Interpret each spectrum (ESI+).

{"spectrum": "S1", "parentMz": 759.2891, "peakList": {"147.113": [96, "C6H15N2O2+"], "182.077": [81, "C4H12N3O5+"], "210.115": 81, "246.928": 84, "251.113": 87, "297.123": [360, "C17H17N2O3+"], "298.130": [84, "C14H20NO6+"], "299.146": [111, "C10H23N2O8+"], "333.148": 150, "388.037": 93, "409.960": 87, "435.965": 93, "456.813": 84, "491.155": 84, "583.254": 288, "584.261": 345, "585.245": 90, "586.825": 84, "618.199": [111, "C33H32NO11+"], "662.399": 90, "664.918": 117, "759.286": [999, "precursor"]}}
Annotation: Ion C39H43N4O12+, likely [M+H]+ of C39H42N4O12; structure open. A better scan would help confirm this. Confidence 0.78. tR 258 s.

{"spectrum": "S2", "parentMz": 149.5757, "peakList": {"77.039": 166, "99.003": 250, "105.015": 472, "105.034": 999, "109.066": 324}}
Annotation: Unassigned. tR 244 s.

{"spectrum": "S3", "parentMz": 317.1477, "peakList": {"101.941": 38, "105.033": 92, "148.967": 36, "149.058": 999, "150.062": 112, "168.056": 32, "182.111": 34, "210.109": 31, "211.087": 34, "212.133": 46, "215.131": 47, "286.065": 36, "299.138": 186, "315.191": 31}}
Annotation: The ion is C17H21N2O4+. A better scan would help confirm this. tR 222 s.

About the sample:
Sample origin: Homo sapiens
MS platform: impact
Preparation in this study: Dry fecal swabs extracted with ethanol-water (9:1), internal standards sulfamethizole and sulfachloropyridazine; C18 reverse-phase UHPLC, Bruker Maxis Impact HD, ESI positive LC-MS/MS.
Time: day 12
Method: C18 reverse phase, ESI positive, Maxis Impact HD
Clinical group: healthy
Material: feces
Extract: ethanol-water (9:1)
Dataset: Malawi Legume Study
